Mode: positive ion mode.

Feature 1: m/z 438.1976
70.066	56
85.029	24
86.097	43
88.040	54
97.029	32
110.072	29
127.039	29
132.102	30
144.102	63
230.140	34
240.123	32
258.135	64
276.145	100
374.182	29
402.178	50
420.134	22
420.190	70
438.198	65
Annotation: Ion formula probably C18H32NO11+. (p = 0.88). It comes off at 5.4 min.
Peaks: 438.198 = C18H32NO11+ precursor; 402.178 = C18H28NO9+ (2 H2O lost); 374.182 = C17H28NO8+ (CH2O2 + H2O lost); 276.145 = C12H22NO6+; 258.135 = C12H20NO5+; 240.123 = C12H18NO4+; 230.140 = C11H20NO4+; 144.102 = C7H14NO2+; 132.102 = C6H14NO2+; 127.039 = C6H7O3+; 97.029 = C5H5O2+; 88.040 = C3H6NO2+; 86.097 = C5H12N+; 85.029 = C4H5O2+; 70.066 = C4H8N+

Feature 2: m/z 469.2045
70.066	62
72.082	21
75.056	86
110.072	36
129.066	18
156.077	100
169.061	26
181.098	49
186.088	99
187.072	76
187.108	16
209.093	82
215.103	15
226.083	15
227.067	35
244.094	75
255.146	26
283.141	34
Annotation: Fragments with one fitting formula: 169.061 C7H9N2O3+, 156.077 C6H10N3O2+, 129.066 C5H9N2O2+, 110.072 C5H8N3+, 75.056 C2H7N2O+, 72.082 C4H10N+, 70.066 C4H8N+. No formula scored well. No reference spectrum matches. It comes off at 5.4 min.

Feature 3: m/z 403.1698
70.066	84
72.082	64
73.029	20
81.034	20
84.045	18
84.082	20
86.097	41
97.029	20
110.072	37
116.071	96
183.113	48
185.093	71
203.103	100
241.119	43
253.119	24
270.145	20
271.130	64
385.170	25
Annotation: Neutral losses: C5H8O4 to 271.130, C6H10O5 to 241.119. Fragments with one fitting formula: 116.071 C5H10NO2+, 110.072 C5H8N3+, 97.029 C5H5O2+, 86.097 C5H12N+, 84.082 C5H10N+, 84.045 C4H6NO+, 81.034 C5H5O+, 73.029 C3H5O2+, 72.082 C4H10N+, 70.066 C4H8N+. Candidate ion formulas, none certain: C17H27N2O9+ (87% of fragment height); C16H24N6NaO5+ (96% of fragment height). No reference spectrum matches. It comes off at 5.5 min.

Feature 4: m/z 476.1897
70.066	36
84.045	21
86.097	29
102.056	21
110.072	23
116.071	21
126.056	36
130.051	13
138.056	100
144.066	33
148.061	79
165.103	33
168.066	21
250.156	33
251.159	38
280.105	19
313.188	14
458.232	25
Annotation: Fragments with one fitting formula: 168.066 C8H10NO3+, 165.103 C9H13N2O+, 148.061 C5H10NO4+, 144.066 C6H10NO3+, 138.056 C7H8NO2+, 130.051 C5H8NO3+, 126.056 C6H8NO2+, 116.071 C5H10NO2+, 110.072 C5H8N3+, 102.056 C4H8NO2+, 86.097 C5H12N+, 84.045 C4H6NO+, 70.066 C4H8N+. No formula scored well. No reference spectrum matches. It comes off at 5.4 min.

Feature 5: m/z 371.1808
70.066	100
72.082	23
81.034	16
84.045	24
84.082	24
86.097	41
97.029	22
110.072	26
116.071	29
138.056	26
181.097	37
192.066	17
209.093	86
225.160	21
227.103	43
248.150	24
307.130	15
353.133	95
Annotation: Fragments with one fitting formula: 138.056 C7H8NO2+, 116.071 C5H10NO2+, 110.072 C5H8N3+, 97.029 C5H5O2+, 86.097 C5H12N+, 84.082 C5H10N+, 84.045 C4H6NO+, 81.034 C5H5O+, 72.082 C4H10N+, 70.066 C4H8N+. No formula scored well. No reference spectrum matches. It comes off at 5.4 min.

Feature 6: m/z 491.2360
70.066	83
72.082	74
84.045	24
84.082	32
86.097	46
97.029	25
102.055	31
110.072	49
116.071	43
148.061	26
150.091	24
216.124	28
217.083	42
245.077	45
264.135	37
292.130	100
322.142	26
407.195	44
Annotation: Fragments with one fitting formula: 148.061 C5H10NO4+, 116.071 C5H10NO2+, 110.072 C5H8N3+, 102.055 C4H8NO2+, 97.029 C5H5O2+, 86.097 C5H12N+, 84.082 C5H10N+, 84.045 C4H6NO+, 70.066 C4H8N+. No formula scored well. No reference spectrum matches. It comes off at 5.4 min.

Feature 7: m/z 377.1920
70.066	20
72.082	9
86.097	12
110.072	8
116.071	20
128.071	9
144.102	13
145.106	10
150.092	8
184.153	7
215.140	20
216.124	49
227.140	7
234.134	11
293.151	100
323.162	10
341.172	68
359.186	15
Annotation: Ion C16H29N2O8+, likely [M+H]+ of C16H28N2O8; structure open. (p = 0.88). It comes off at 5.5 min.
Structure candidates for C16H28N2O8 [M+H]+, most likely first: CC(C)C(NCC(=O)C(O)C(O)C(O)CO)C(=O)N1CCCC1C(=O)O (in silico): 9%; CC(C)C(NCC1(O)OC(CO)C(O)C1O)C(=O)N1CCCC1C(=O)O (in silico): 5%; something else: 86%
Peaks: 341.172 = C16H25N2O6+ (2 H2O lost); 323.162 = C16H23N2O5+ (3 H2O lost); 293.151 = C15H21N2O4+ (CH8O4 lost); 234.134 = C10H20NO5+; 227.140 = C11H19N2O3+; 216.124 = C10H18NO4+; 215.140 = C10H19N2O3+; 150.092 = C9H12NO+; 144.102 = C7H14NO2+; 128.071 = C6H10NO2+; 116.071 = C5H10NO2+; 86.097 = C5H12N+; 72.082 = C4H10N+; 70.066 = C4H8N+

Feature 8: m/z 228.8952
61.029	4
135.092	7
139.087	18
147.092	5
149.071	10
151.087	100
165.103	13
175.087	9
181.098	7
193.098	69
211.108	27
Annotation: No formula scored well. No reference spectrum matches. It comes off at 5.4 min.

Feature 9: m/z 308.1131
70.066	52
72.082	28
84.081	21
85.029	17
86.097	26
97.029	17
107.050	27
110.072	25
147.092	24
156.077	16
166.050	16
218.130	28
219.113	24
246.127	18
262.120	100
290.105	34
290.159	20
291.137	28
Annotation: Fragments with one fitting formula: 166.050 C8H8NO3+, 156.077 C6H10N3O2+, 147.092 C9H11N2+, 110.072 C5H8N3+, 107.050 C7H7O+, 97.029 C5H5O2+, 86.097 C5H12N+, 85.029 C4H5O2+, 84.081 C5H10N+, 72.082 C4H10N+, 70.066 C4H8N+. No formula scored well. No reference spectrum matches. It comes off at 5.4 min.

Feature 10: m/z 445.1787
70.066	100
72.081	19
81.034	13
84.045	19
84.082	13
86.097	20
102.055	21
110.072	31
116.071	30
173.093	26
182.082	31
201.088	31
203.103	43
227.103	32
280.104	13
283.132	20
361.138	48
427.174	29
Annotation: Ion formula probably C17H30N2NaO10+. Another ion of the same compound would help confirm this. (p = 0.81). It comes off at 5.5 min.
Peaks: 280.104 = C10H18NO8+; 227.103 = C10H15N2O4+; 203.103 = C8H15N2O4+; 201.088 = C8H13N2O4+; 182.082 = C9H12NO3+; 173.093 = C7H13N2O3+; 116.071 = C5H10NO2+; 102.055 = C4H8NO2+; 86.097 = C5H12N+; 84.082 = C5H10N+; 84.045 = C4H6NO+; 81.034 = C5H5O+; 72.081 = C4H10N+; 70.066 = C4H8N+

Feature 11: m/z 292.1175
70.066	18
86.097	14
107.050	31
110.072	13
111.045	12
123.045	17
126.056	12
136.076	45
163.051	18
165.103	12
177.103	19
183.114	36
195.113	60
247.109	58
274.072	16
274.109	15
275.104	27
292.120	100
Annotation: The ion is C15H18NO5+. This scan alone may not settle the call. It comes off at 5.4 min.

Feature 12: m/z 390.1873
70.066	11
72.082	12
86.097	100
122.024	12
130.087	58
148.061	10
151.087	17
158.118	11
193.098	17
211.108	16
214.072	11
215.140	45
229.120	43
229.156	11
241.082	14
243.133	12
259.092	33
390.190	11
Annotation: Ion formula probably C16H28N3O8+. (p = 0.53). It comes off at 5.5 min.
Peaks: 390.190 = C16H28N3O8+ precursor; 241.082 = C10H13N2O5+; 229.156 = C11H21N2O3+; 229.120 = C10H17N2O4+; 215.140 = C10H19N2O3+; 214.072 = C9H12NO5+; 211.108 = C10H15N2O3+; 193.098 = C10H13N2O2+; 158.118 = C8H16NO2+; 151.087 = C8H11N2O+; 148.061 = C5H10NO4+; 130.087 = C6H12NO2+; 122.024 = C6H4NO2+; 86.097 = C5H12N+; 72.082 = C4H10N+; 70.066 = C4H8N+

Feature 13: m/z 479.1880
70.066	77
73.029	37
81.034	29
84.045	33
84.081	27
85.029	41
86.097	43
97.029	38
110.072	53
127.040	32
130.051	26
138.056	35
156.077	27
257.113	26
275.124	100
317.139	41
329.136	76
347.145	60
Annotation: Fragments with one fitting formula: 156.077 C6H10N3O2+, 138.056 C7H8NO2+, 130.051 C5H8NO3+, 127.040 C6H7O3+, 110.072 C5H8N3+, 97.029 C5H5O2+, 86.097 C5H12N+, 85.029 C4H5O2+, 84.081 C5H10N+, 81.034 C5H5O+, 70.066 C4H8N+. No formula scored well. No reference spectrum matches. It comes off at 5.4 min.

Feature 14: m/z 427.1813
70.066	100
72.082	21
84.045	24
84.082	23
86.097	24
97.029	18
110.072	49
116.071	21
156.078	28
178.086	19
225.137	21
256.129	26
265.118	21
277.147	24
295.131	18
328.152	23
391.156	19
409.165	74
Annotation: Fragments with one fitting formula: 156.078 C6H10N3O2+, 116.071 C5H10NO2+, 110.072 C5H8N3+, 97.029 C5H5O2+, 86.097 C5H12N+, 84.082 C5H10N+, 84.045 C4H6NO+, 72.082 C4H10N+, 70.066 C4H8N+. No formula scored well. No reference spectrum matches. It comes off at 5.4 min.

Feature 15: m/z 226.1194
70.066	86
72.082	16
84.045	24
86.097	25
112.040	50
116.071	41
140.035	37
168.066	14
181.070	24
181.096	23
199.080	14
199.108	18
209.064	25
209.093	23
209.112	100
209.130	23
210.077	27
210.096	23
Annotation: Ion formula probably C10H16N3O3+. This scan alone may not settle the call. (p = 0.72). It comes off at 5.4 min.
Peaks: 209.093 = C10H13N2O3+ (NH3 lost); 199.108 = C9H15N2O3+ (HCN lost); 168.066 = C8H10NO3+ (C2H6N2 lost); 140.035 = C6H6NO3+ (C4H10N2 lost); 116.071 = C5H10NO2+; 112.040 = C5H6NO2+; 86.097 = C5H12N+; 84.045 = C4H6NO+; 72.082 = C4H10N+; 70.066 = C4H8N+

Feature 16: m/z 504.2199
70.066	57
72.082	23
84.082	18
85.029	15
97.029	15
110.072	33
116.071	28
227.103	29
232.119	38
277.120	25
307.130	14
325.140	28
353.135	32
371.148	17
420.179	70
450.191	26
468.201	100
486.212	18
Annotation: Neutral losses: H2O to 486.212, 2 H2O to 468.201, 3 H2O to 450.191. Fragments with one fitting formula: 116.071 C5H10NO2+, 110.072 C5H8N3+, 97.029 C5H5O2+, 85.029 C4H5O2+, 84.082 C5H10N+, 72.082 C4H10N+. No formula scored well. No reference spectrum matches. It comes off at 5.4 min.

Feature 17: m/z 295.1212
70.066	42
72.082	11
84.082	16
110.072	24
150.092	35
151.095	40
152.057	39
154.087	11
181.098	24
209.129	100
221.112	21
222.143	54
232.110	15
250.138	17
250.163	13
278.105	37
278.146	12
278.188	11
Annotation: Fragments with one fitting formula: 154.087 C8H12NO2+, 150.092 C9H12NO+, 110.072 C5H8N3+, 84.082 C5H10N+, 72.082 C4H10N+, 70.066 C4H8N+. No formula scored well. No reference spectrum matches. It comes off at 5.5 min.

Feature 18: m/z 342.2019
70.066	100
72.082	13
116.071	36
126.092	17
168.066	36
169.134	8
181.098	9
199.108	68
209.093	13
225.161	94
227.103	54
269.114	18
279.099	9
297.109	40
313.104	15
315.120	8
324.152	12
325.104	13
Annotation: Ion formula probably C16H28N3O5+. Another ion of the same compound would help confirm this. (p = 0.86). It comes off at 5.4 min.
Peaks: 269.114 = C12H17N2O5+ (C4H11N lost); 227.103 = C10H15N2O4+; 225.161 = C12H21N2O2+; 209.093 = C10H13N2O3+; 199.108 = C9H15N2O3+; 181.098 = C9H13N2O2+; 169.134 = C9H17N2O+; 168.066 = C8H10NO3+; 126.092 = C7H12NO+; 116.071 = C5H10NO2+; 72.082 = C4H10N+; 70.066 = C4H8N+

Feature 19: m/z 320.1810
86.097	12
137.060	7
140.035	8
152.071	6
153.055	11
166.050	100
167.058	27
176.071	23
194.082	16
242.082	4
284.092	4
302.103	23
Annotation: Fragments with one fitting formula: 86.097 C5H12N+. No formula scored well. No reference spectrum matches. It comes off at 5.5 min.

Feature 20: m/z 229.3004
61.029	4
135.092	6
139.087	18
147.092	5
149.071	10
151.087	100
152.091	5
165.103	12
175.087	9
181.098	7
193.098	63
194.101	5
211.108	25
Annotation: No formula scored well. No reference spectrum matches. It comes off at 5.4 min.

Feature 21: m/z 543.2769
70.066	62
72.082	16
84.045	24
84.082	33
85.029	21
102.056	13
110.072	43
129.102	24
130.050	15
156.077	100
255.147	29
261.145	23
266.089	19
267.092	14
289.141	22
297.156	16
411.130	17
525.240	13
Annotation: Ion formula probably C23H39N6O9+. This spectrum alone may not be enough to confirm it. (p = 0.68). It comes off at 5.5 min.
Peaks: 411.130 = C17H21N3O9+•; 297.156 = C12H25O8+; 289.141 = C12H21N2O6+; 267.092 = C19H11N2+; 266.089 = C10H12N5O4+; 255.147 = C11H19N4O3+; 156.077 = C6H10N3O2+; 130.050 = C5H8NO3+; 129.102 = C6H13N2O+; 110.072 = C5H8N3+; 102.056 = C4H8NO2+; 85.029 = C4H5O2+; 84.082 = C5H10N+; 84.045 = C4H6NO+; 72.082 = C4H10N+; 70.066 = C4H8N+

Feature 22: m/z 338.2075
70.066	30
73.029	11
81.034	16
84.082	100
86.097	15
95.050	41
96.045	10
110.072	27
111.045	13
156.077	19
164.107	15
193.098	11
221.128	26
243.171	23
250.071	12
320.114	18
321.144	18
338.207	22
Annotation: Candidate ion formulas, none certain: C17H28N3O4+ (69% of fragment height). The first would be C17H27N3O4 as [M+H]+. If C17H28N3O4+: peaks explained: 243.171 C12H23N2O3+, 193.098 C10H13N2O2+, 164.107 C10H14NO+, 156.077 C6H10N3O2+, 111.045 C6H7O2+, 110.072 C5H8N3+, 96.045 C5H6NO+, 95.050 C6H7O+, 86.097 C5H12N+, 84.082 C5H10N+, 81.034 C5H5O+, 73.029 C3H5O2+, 70.066 C4H8N+. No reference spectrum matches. It comes off at 5.4 min.

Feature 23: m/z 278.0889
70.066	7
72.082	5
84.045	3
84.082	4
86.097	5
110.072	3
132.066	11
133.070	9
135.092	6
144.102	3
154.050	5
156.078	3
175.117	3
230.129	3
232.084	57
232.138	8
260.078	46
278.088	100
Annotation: Neutral losses: CH2O2 to 232.084. Fragments with one fitting formula: 154.050 C7H8NO3+, 144.102 C7H14NO2+, 135.092 C8H11N2+, 132.066 C5H10NO3+, 110.072 C5H8N3+, 86.097 C5H12N+, 84.082 C5H10N+, 84.045 C4H6NO+, 72.082 C4H10N+, 70.066 C4H8N+. No formula scored well. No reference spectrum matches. It comes off at 5.4 min.

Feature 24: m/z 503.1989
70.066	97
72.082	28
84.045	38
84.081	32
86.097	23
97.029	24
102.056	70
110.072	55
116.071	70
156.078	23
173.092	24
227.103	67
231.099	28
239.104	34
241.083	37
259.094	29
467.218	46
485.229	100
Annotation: Fragments with one fitting formula: 173.092 C7H13N2O3+, 156.078 C6H10N3O2+, 116.071 C5H10NO2+, 110.072 C5H8N3+, 102.056 C4H8NO2+, 97.029 C5H5O2+, 86.097 C5H12N+, 84.081 C5H10N+, 84.045 C4H6NO+, 72.082 C4H10N+, 70.066 C4H8N+. No formula scored well. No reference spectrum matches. It comes off at 5.5 min.

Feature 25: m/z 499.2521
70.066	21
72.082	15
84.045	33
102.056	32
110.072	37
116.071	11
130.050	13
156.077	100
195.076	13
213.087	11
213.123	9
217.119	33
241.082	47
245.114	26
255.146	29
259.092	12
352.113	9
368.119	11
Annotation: Fragments with one fitting formula: 156.077 C6H10N3O2+, 130.050 C5H8NO3+, 116.071 C5H10NO2+, 110.072 C5H8N3+, 102.056 C4H8NO2+, 84.045 C4H6NO+, 72.082 C4H10N+, 70.066 C4H8N+. No formula scored well. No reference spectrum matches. It comes off at 5.4 min.

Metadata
Source given for the study: cereal vinegar sediment (food)
Instrument: Q Exactive HF-X
Method: positive mode, HSS T3, Q Exactive HF-X
Extract: 80% methanol
Material: cereal vinegar sediment
Study: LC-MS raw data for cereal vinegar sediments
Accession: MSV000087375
